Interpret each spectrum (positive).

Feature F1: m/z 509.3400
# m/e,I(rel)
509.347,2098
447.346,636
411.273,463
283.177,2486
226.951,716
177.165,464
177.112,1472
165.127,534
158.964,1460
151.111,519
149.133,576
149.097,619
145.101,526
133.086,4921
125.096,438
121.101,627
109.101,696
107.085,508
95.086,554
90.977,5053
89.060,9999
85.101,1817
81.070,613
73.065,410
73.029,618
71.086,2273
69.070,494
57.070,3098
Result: Fragments with one fitting formula: 165.127 C11H17O+, 149.133 C11H17+, 145.101 C11H13+, 133.086 C6H13O3+, 109.101 C8H13+, 107.085 C8H11+, 95.086 C7H11+, 89.060 C4H9O2+, 85.101 C6H13+, 81.070 C6H9+, 73.029 C3H5O2+, 71.086 C5H11+, 57.070 C4H9+. No formula scored well. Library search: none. tR 5.2 min.

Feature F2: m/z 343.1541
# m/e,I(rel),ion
281.247,553,
164.079,1144,
163.076,9999,C10H11O2+
140.068,462,
107.967,527,
106.037,682,
105.034,7485,C7H5O+
95.086,527,C7H11+
90.977,716,
89.060,561,
80.948,1553,
Result: Tentatively Di(propylene glycol) dibenzoate, CC(COCC(C)OC(=O)c1ccccc1)OC(=O)c1ccccc1 (C20H22O5, [M+H]+). tR 5.4 min.
Ranked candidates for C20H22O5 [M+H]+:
  Di(propylene glycol) dibenzoate, CC(COCC(C)OC(=O)c1ccccc1)OC(=O)c1ccccc1: 58%
  2-(2-benzoyloxypropoxy)propyl benzoate, CC(COC(=O)c1ccccc1)OCC(C)OC(=O)c1ccccc1: 11%
  3-(3-benzoyloxypropoxy)propyl benzoate, O=C(OCCCOCCCOC(=O)c1ccccc1)c1ccccc1: 10%
  2-(1-benzoyloxypropan-2-yloxy)propyl benzoate, CC(COC(=O)c1ccccc1)OC(C)COC(=O)c1ccccc1: 9%
  something else: 12%

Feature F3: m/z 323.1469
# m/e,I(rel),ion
323.147,9999,precursor
305.248,323,
287.238,501,
277.104,277,C13H18NaO5+ (loss of C2H6O)
255.058,400,
254.098,327,
251.125,1115,C12H20NaO4+ (loss of C3H4O2)
186.887,470,
185.890,1203,
184.889,990,
172.096,361,
140.881,255,
123.117,298,C9H15+
115.076,379,C6H11O2+
110.897,220,
109.101,282,C8H13+
109.065,281,C7H9O+
97.102,359,C7H13+
95.086,1061,C7H11+
93.070,382,C7H9+
90.977,285,
87.044,1615,C4H7O2+
81.070,394,C6H9+
71.086,389,C5H11+
69.070,478,C5H9+
67.025,213,
59.050,377,C3H7O+
57.070,391,C4H9+
57.034,221,C3H5O+
Result: Ion formula probably C15H24NaO6+. This scan alone may not settle the call. tR 5.4 min.

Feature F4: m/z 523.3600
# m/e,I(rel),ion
523.361,9999,precursor
479.395,524,
320.862,199,
285.278,168,C18H37O2+
283.174,715,C12H27O7+
252.876,553,
211.095,315,C9H16NaO4+
184.889,872,
177.112,302,
133.086,1633,
121.101,179,
107.085,198,C8H11+
99.044,156,C5H7O2+
97.101,179,C7H13+
95.085,154,C7H11+
90.977,307,
89.060,3549,
87.044,160,C4H7O2+
85.101,757,C6H13+
81.070,165,C6H9+
73.029,2231,C3H5O2+
71.086,1163,C5H11+
57.070,1114,C4H9+
Result: Ion formula probably C28H52NaO7+. tR 5.3 min.

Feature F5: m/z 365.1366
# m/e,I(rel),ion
365.137,9999,precursor
319.226,218,
303.231,174,
277.901,151,
243.099,181,C13H16NaO3+
165.112,218,
161.019,190,
158.964,365,
151.097,804,C6H15O4+
143.910,144,
134.087,139,
133.086,332,
127.074,205,
123.116,225,C9H15+
123.081,268,
121.102,236,
109.101,226,C8H13+
103.923,135,
103.075,614,C5H11O2+
97.101,343,C7H13+
95.085,596,C7H11+
94.965,168,
91.980,153,
90.977,2016,
89.060,1827,
85.101,638,C6H13+
83.085,281,C6H11+
81.070,646,C6H9+
73.029,2295,C3H5O2+
71.086,1039,C5H11+
71.050,236,C4H7O+
69.070,275,C5H9+
62.929,113,
59.050,253,C3H7O+
57.070,1120,C4H9+
Result: Ion formula probably C20H22NaO5+. Another ion of the same compound would help confirm this. tR 5.2 min.

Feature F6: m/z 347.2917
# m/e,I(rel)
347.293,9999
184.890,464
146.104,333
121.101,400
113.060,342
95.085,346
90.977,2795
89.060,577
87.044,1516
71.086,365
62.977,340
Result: Ion formula C21H40NaO2+; adduct and structure open. Another ion of the same compound would help confirm this. tR 5.3 min.

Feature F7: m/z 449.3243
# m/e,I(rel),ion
449.325,9999,precursor
263.982,263,
227.128,549,C12H19O4+
226.953,531,
209.928,260,
184.889,1110,
177.014,585,
158.964,349,
141.127,1628,C9H17O+
133.086,520,
107.967,378,
90.977,1372,
89.060,1291,
87.044,328,C4H7O2+
85.101,518,C6H13+
71.086,502,C5H11+
71.049,232,C4H7O+
63.054,236,
57.070,385,C4H9+
Result: C25H46NaO5+; most likely C25H46O5 as [M+Na]+. No structure assigned. This scan alone may not settle the call. tR 5.3 min.

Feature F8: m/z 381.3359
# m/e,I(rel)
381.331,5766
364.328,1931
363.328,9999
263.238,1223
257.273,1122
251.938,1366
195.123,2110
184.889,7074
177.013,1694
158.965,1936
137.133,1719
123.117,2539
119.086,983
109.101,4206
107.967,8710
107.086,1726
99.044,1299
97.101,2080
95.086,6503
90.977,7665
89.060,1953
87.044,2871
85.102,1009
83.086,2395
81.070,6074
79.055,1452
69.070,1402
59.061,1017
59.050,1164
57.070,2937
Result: Fragments with one fitting formula: 137.133 C10H17+, 123.117 C9H15+, 119.086 C9H11+, 109.101 C8H13+, 107.086 C8H11+, 99.044 C5H7O2+, 97.101 C7H13+, 95.086 C7H11+, 89.060 C4H9O2+, 87.044 C4H7O2+, 85.102 C6H13+, 83.086 C6H11+, 81.070 C6H9+, 79.055 C6H7+, 69.070 C5H9+, 59.061 C2H7N2+, 59.050 C3H7O+, 57.070 C4H9+. No formula scored well. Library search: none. tR 5.3 min.

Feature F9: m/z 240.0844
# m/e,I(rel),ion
240.085,1191,precursor
173.101,837,
172.097,9999,C8H14NO3+ (loss of CHNaO2)
163.075,551,
158.081,2561,C7H12NO3+ (loss of C2H3NaO2)
105.034,820,C7H5O+
89.060,752,C4H9O2+
87.044,8085,C4H7O2+
86.060,536,C4H8NO+
73.029,648,C3H5O2+
59.050,574,C3H7O+
Result: C9H15NNaO5+; most likely C9H15NO5 as [M+Na]+. No structure assigned. Another ion of the same compound would help confirm this. tR 5.4 min.

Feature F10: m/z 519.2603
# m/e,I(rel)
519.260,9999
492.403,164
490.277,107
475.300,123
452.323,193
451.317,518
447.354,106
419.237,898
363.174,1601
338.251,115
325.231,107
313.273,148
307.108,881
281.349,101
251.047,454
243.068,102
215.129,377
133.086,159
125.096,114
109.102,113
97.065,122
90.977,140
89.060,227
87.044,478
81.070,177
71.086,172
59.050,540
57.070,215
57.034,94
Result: Fragments with one fitting formula: 133.086 C6H13O3+, 109.102 C8H13+, 97.065 C6H9O+, 89.060 C4H9O2+, 87.044 C4H7O2+, 81.070 C6H9+, 71.086 C5H11+, 59.050 C3H7O+, 57.070 C4H9+, 57.034 C3H5O+. No formula scored well. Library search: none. tR 5.2 min.

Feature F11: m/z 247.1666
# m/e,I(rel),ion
186.113,1014,
172.097,1285,
125.091,648,
124.087,9999,C6H10N3+
107.967,411,
101.060,1732,
87.044,3991,
Result: Ion formula probably C12H19N6+. Another ion of the same compound would help confirm this. tR 5.4 min.

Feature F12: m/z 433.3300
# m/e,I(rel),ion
433.331,9999,precursor
387.323,1571,
207.113,374,
184.889,496,
162.998,1354,
161.969,352,
158.965,662,
152.140,337,
148.051,302,
135.080,2250,
120.090,295,
119.086,5644,C9H11+
109.102,423,C8H13+
107.086,566,C8H11+
95.086,488,C7H11+
90.977,2385,
87.044,749,C4H7O2+
82.945,434,
Result: Ion formula probably C27H45O4+. This scan alone may not settle the call. tR 5.4 min.

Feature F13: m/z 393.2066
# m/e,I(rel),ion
204.088,2123,C9H18NS2+
195.123,685,
184.889,494,
173.119,940,
172.116,9999,C9H18NS+
133.086,496,
117.056,491,
116.053,7973,C5H10NS+
89.060,1437,
89.042,431,C4H9S+
85.101,537,C6H13+
73.029,830,
71.086,817,C5H11+
59.991,1681,CH2NS+
57.070,5595,C4H9+
55.055,480,C4H7+
Result: C18H37N2OS3+; most likely C18H36N2OS3 as [M+H]+. No structure assigned. This scan alone may not settle the call. tR 5.3 min.
Ranked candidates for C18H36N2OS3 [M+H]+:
  CCCCN(CCCC)C(=O)SSC(=S)N(CCCC)CCCC (in silico): 13%
  something else: 87%

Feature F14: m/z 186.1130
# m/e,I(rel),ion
186.113,3017,precursor
123.081,583,
121.966,461,
119.975,496,
117.980,815,
116.972,659,
102.063,554,
101.060,9999,C5H9O2+ (loss of C4H7NO)
88.022,883,
87.044,2571,C4H7O2+ (loss of C5H9NO)
81.070,406,C6H9+
60.045,615,C2H6NO+
57.034,432,C3H5O+
Result: Ion formula probably C9H16NO3+. tR 5.3 min.

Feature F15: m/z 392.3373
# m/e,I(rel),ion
347.319,418,
204.088,1494,
188.091,411,
184.889,1357,
172.116,7724,
151.097,2507,C6H15O4+
149.024,4648,
133.086,1021,
116.053,5468,
95.086,438,C7H11+
89.060,4323,
87.044,1429,C4H7O2+
85.102,1202,C6H13+
81.070,459,C6H9+
73.029,9999,C3H5O2+
71.086,2505,C5H11+
59.991,1337,
57.070,6308,C4H9+
55.055,541,C4H7+
Result: C21H46NO5+; most likely C21H42O5 as [M+NH4]+. No structure assigned. tR 5.4 min.
Ranked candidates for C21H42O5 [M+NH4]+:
  CCCCCCCCCCCCCCOCCOCCOCCOC=O (in silico): 17%
  something else: 83%

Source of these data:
Species: Homo sapiens
Mass spectrometer: Q Exactive
Sample metadata: method: C18 reverse phase, positive ESI, Q Exactive; time: day 3; extract: ethanol-water (9:1); material: oral cavity swab
Keywords: SEED, untargeted metabolomics, fecal
Accession: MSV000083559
